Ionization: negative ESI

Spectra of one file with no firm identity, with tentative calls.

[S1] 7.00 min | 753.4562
199.1704 10 C12H23O2-
202.0788 3
241.0119 6 C6H10O8P-
255.2331 12 C16H31O2-
753.4567 100 C37H70O13P- precursor
ID: Ion C37H70O13P-, likely [M-H]- of C37H71O13P; structure open. Confidence 0.83.

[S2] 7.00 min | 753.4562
199.1704 12 C12H23O2-
241.0119 7 C6H10O8P-
255.2330 14 C16H31O2-
753.4567 100 C37H70O13P- precursor
ID: Ion C37H70O13P-, likely [M-H]- of C37H71O13P; structure open. Class: Glycerophospholipids. Confidence 0.83.

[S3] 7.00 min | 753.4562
199.1705 9 C12H23O2-
241.0120 8 C6H10O8P-
255.2331 10 C16H31O2-
283.2644 4 C18H35O2-
753.4568 100 C37H70O13P- precursor
ID: Ion C37H70O13P-, likely [M-H]- of C37H71O13P; structure open. Confidence 0.83.

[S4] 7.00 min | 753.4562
199.1704 12 C12H23O2-
241.0118 8 C6H10O8P-
255.2330 14 C16H31O2-
753.4562 100 C37H70O13P- precursor
ID: Ion C37H70O13P-, likely [M-H]- of C37H71O13P; structure open. Confidence 0.83.

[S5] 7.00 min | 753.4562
199.1705 9 C12H23O2-
241.0120 8 C6H10O8P-
255.2331 11 C16H31O2-
753.4570 100 C37H70O13P- precursor
ID: Ion C37H70O13P-, likely [M-H]- of C37H71O13P; structure open. Confidence 0.83.

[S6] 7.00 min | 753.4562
199.1703 12 C12H23O2-
241.0118 8 C6H10O8P-
255.2328 14 C16H31O2-
753.4552 100 C37H70O13P- precursor
ID: Ion C37H70O13P-, likely [M-H]- of C37H71O13P; structure open. Confidence 0.83.

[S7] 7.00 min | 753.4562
199.1705 8 C12H23O2-
241.0121 8 C6H10O8P-
255.2331 12 C16H31O2-
753.4569 100 C37H70O13P- precursor
ID: Ion C37H70O13P-, likely [M-H]- of C37H71O13P; structure open. Class: Glycerophospholipids. Confidence 0.83.

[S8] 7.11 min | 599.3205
152.9958 12 C3H6O5P-
241.0117 9 C6H10O8P-
283.2642 23 C18H35O2-
599.3206 100 C27H52O12P- precursor
ID: Probably LPI 18:0, C27H53O12P, as [M-H]-. Confidence 0.84.

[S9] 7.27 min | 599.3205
78.9591 36 O3P-
152.9959 32 C3H6O5P-
283.2643 36 C18H35O2-
599.3204 100 C27H52O12P- precursor
ID: A weak lead: LPI 18:0, C27H53O12P, [M-H]-. Confidence 0.61.

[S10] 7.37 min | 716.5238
78.9591 15 O3P-
202.0788 10
253.2175 16 C16H29O2-
255.2331 41 C16H31O2-
281.2487 100 C18H33O2-
716.5239 65 C39H75NO8P- precursor
ID: A weak lead: PE 34:1, C39H76NO8P, [M-H]-. Confidence 0.54.

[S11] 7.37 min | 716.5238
78.9590 14 O3P-
202.0788 9
253.2173 18 C16H29O2-
255.2329 43 C16H31O2-
281.2486 100 C18H33O2-
716.5236 68 C39H75NO8P- precursor
ID: A weak lead: PE 34:1, C39H76NO8P, [M-H]-. Confidence 0.54.

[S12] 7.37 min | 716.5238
78.9591 14 O3P-
202.0788 8
253.2173 23 C16H29O2-
255.2329 46 C16H31O2-
281.2486 100 C18H33O2-
716.5235 71 C39H75NO8P- precursor
ID: A weak lead: PE 34:1, C39H76NO8P, [M-H]-. Confidence 0.54.

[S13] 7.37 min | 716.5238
78.9591 14 O3P-
202.0788 7
253.2173 11 C16H29O2-
255.2330 36 C16H31O2-
281.2487 100 C18H33O2-
716.5240 64 C39H75NO8P- precursor
ID: A weak lead: PE 34:1, C39H76NO8P, [M-H]-. Confidence 0.54.

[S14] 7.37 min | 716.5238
78.9591 14 O3P-
202.0788 9
253.2175 9 C16H29O2-
255.2332 39 C16H31O2-
281.2489 100 C18H33O2-
716.5244 54 C39H75NO8P- precursor
ID: A weak lead: PE 34:1, C39H76NO8P, [M-H]-. Confidence 0.54.

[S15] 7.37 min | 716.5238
78.9591 14 O3P-
202.0788 10
253.2174 12 C16H29O2-
255.2330 38 C16H31O2-
281.2487 100 C18H33O2-
716.5237 62 C39H75NO8P- precursor
ID: A weak lead: PE 34:1, C39H76NO8P, [M-H]-. Confidence 0.54.

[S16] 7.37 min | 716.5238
78.9591 15 O3P-
202.0788 9
253.2173 27 C16H29O2-
255.2329 44 C16H31O2-
281.2486 100 C18H33O2-
716.5233 69 C39H75NO8P- precursor
ID: A weak lead: PE 34:1, C39H76NO8P, [M-H]-. Confidence 0.54.

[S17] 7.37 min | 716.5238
78.9590 17 O3P-
253.2172 32 C16H29O2-
255.2328 50 C16H31O2-
281.2485 100 C18H33O2-
716.5230 72 C39H75NO8P- precursor
ID: A weak lead: PE 34:1, C39H76NO8P, [M-H]-. Confidence 0.54.

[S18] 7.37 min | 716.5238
78.9590 17 O3P-
253.2170 42 C16H29O2-
255.2326 52 C16H31O2-
281.2483 100 C18H33O2-
716.5226 81 C39H75NO8P- precursor
ID: A weak lead: PE 34:1, C39H76NO8P, [M-H]-. Confidence 0.54.

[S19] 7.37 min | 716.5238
78.9591 15 O3P-
253.2173 13 C16H29O2-
255.2330 41 C16H31O2-
281.2487 100 C18H33O2-
716.5238 59 C39H75NO8P- precursor
ID: A weak lead: PE 34:1, C39H76NO8P, [M-H]-. Confidence 0.55.

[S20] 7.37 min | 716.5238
78.9590 14 O3P-
253.2172 14 C16H29O2-
255.2329 39 C16H31O2-
281.2485 100 C18H33O2-
716.5233 62 C39H75NO8P- precursor
ID: A weak lead: PE 34:1, C39H76NO8P, [M-H]-. Confidence 0.55.

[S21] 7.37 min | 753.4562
78.9590 28 O3P-
199.1703 14 C12H23O2-
255.2328 17 C16H31O2-
753.4559 100 C37H70O13P- precursor
ID: A weak lead: PI 28:0, C37H71O13P, [M-H]-. Confidence 0.64.

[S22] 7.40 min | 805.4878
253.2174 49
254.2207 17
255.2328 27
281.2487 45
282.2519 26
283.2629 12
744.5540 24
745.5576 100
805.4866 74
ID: Ion formula probably C41H74O13P-.

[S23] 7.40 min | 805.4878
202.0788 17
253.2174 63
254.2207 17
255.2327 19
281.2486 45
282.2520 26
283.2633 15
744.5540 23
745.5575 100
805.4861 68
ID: Ion formula C41H74O13P-; adduct and structure open.

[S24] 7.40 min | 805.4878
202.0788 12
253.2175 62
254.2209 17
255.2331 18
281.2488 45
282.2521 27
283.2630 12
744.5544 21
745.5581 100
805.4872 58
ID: Ion formula C41H74O13P-; adduct and structure open.

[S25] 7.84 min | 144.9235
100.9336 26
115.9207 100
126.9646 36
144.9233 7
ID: Reads as inorganic or metal-containing ion. Confidence 0.80.

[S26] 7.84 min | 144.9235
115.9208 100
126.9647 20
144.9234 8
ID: Reads as inorganic or metal-containing ion. Confidence 0.80.

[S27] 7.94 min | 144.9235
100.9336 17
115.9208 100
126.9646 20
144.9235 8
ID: Reads as inorganic or metal-containing ion. Confidence 0.80.

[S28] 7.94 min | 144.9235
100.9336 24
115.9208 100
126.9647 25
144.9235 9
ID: Reads as inorganic or metal-containing ion. Confidence 0.80.

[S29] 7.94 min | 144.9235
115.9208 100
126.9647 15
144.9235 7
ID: Reads as inorganic or metal-containing ion. Confidence 0.80.

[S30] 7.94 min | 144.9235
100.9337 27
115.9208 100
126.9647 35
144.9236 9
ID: Reads as inorganic or metal-containing ion. Confidence 0.80.

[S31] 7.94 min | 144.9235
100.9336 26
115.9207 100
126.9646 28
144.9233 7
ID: Reads as inorganic or metal-containing ion. Confidence 0.80.

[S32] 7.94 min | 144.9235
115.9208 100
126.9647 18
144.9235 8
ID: Reads as inorganic or metal-containing ion. Confidence 0.80.

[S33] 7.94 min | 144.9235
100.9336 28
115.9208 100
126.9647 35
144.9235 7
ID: Reads as inorganic or metal-containing ion. Confidence 0.80.

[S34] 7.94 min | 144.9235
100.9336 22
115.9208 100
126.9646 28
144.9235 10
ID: Reads as inorganic or metal-containing ion. Confidence 0.80.
